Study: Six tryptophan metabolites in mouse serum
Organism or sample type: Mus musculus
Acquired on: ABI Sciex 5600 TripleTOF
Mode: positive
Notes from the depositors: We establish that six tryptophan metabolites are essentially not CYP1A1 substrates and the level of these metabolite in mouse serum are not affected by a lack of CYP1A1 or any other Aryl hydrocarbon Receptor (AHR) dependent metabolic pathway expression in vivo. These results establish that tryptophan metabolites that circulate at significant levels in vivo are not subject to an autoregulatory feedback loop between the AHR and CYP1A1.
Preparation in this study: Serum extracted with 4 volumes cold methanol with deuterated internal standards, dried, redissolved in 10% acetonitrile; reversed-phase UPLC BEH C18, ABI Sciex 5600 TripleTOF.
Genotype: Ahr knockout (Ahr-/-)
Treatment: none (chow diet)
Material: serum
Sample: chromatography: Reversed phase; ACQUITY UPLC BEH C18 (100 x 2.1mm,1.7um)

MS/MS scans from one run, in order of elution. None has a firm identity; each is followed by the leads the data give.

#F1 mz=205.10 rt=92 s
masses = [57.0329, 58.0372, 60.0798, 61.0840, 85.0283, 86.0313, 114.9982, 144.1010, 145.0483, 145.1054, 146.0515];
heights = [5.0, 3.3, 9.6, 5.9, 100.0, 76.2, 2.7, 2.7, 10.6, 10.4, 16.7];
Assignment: Reads as inorganic or metal-containing ion. A better scan would help confirm this.

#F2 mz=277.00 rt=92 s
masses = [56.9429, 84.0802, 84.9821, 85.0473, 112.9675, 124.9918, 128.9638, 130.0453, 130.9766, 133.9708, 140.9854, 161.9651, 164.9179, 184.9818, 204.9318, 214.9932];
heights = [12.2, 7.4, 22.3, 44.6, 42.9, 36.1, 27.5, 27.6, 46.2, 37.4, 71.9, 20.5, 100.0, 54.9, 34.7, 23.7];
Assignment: Reads as inorganic or metal-containing ion. A better scan would help confirm this.

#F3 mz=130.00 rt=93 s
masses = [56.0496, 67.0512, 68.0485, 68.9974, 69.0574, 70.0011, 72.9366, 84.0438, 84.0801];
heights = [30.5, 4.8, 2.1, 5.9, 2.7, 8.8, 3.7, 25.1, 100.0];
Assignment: Reads as inorganic or metal-containing ion. A better scan would help confirm this.

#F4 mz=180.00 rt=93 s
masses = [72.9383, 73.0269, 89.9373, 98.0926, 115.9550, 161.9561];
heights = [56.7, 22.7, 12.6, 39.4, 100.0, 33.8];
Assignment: Reads as inorganic or metal-containing ion.

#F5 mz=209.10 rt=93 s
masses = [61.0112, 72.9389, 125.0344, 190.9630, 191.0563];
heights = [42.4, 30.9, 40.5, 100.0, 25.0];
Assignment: Reads as inorganic or metal-containing ion. A better scan would help confirm this.

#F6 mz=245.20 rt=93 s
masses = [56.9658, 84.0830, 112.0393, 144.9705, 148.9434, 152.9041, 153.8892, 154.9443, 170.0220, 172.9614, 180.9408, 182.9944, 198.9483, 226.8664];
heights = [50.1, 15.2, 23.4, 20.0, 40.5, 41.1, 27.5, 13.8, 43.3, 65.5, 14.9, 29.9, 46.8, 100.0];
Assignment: Reads as inorganic or metal-containing ion. A better scan would help confirm this.

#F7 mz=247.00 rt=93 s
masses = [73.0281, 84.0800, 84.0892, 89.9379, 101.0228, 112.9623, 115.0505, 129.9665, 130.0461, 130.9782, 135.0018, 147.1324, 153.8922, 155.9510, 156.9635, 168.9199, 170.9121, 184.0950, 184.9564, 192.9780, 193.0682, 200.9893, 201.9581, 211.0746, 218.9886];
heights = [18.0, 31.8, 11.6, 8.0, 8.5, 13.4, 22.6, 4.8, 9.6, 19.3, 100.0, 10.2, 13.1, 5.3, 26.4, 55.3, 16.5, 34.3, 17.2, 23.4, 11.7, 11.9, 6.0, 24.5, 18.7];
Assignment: Reads as inorganic or metal-containing ion. A better scan would help confirm this.

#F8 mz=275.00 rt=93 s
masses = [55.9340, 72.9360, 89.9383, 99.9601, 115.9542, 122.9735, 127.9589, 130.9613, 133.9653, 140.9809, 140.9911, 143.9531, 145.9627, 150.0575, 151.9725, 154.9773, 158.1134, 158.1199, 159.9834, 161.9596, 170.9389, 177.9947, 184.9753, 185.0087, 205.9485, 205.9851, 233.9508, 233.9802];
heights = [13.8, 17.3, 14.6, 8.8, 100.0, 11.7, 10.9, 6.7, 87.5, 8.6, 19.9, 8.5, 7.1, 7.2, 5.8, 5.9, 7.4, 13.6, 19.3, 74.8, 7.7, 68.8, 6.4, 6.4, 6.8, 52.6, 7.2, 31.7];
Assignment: Reads as inorganic or metal-containing ion.

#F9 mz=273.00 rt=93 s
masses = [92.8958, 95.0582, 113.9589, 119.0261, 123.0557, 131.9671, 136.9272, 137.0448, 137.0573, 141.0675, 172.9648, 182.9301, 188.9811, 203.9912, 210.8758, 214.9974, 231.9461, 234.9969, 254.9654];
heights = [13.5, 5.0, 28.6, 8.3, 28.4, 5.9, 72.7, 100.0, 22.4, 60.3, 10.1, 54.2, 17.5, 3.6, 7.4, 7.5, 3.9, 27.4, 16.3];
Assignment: Reads as inorganic or metal-containing ion. A better scan would help confirm this.

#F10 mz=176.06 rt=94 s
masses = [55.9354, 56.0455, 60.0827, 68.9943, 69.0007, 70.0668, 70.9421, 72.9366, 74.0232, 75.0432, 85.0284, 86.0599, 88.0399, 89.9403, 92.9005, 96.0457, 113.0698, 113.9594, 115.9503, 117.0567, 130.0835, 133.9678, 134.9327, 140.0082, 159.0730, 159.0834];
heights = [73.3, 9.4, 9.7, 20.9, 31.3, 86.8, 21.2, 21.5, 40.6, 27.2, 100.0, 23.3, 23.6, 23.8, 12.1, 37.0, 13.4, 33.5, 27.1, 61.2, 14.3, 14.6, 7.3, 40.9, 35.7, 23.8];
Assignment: Reads as inorganic or metal-containing ion. A better scan would help confirm this.

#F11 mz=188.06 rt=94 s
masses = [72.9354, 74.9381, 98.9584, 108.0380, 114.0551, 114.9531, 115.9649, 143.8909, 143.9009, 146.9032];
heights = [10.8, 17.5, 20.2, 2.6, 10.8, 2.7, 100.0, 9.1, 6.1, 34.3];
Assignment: Reads as inorganic or metal-containing ion. A better scan would help confirm this.

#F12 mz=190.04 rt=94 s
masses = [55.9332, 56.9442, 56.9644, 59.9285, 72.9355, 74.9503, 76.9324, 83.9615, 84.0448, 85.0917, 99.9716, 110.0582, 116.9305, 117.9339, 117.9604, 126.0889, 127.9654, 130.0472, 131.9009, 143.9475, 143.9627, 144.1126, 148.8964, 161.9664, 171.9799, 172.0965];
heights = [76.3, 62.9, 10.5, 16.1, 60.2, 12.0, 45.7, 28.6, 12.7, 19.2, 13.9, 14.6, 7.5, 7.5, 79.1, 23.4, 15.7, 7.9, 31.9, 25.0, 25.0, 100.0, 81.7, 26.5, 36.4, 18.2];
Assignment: Reads as inorganic or metal-containing ion. A better scan would help confirm this.

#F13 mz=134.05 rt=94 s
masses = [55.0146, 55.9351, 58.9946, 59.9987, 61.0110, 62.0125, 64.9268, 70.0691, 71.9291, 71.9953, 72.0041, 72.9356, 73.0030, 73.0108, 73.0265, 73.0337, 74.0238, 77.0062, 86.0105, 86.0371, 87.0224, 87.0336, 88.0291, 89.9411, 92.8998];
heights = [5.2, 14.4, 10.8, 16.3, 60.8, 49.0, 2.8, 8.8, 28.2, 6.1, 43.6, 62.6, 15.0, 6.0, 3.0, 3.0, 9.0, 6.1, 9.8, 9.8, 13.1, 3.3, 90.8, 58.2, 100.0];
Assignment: Reads as inorganic or metal-containing ion. A better scan would help confirm this.

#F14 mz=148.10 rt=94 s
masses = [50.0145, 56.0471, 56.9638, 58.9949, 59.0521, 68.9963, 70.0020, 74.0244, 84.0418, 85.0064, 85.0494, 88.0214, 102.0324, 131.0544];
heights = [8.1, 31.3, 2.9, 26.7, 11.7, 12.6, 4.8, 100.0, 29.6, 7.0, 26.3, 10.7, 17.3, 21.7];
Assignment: Reads as inorganic or metal-containing ion. A better scan would help confirm this.

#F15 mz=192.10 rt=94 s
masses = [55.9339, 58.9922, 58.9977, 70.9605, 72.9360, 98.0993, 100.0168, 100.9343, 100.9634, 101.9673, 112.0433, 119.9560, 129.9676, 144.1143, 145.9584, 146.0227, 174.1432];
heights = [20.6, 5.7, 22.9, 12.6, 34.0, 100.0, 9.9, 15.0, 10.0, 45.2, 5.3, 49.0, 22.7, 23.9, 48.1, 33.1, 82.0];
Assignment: Reads as inorganic or metal-containing ion. A better scan would help confirm this.

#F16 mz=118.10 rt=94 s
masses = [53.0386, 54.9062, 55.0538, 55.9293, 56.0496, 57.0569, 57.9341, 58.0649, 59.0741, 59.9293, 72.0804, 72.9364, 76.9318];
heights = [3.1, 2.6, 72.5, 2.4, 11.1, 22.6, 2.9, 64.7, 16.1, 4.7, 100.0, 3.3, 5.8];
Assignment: Unassigned.

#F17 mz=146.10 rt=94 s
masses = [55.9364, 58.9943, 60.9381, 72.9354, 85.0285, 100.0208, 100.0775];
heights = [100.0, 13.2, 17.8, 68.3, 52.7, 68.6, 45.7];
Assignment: Reads as inorganic or metal-containing ion. A better scan would help confirm this.

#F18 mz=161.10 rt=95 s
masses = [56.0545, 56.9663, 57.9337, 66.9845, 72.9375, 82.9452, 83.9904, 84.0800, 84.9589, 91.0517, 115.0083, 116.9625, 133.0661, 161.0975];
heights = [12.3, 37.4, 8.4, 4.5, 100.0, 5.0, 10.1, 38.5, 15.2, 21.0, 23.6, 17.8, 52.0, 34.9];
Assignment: Reads as inorganic or metal-containing ion. A better scan would help confirm this.

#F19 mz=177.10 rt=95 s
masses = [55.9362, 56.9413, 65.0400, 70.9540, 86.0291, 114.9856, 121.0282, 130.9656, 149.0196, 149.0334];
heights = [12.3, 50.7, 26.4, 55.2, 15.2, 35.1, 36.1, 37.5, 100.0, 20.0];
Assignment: Reads as inorganic or metal-containing ion. A better scan would help confirm this.
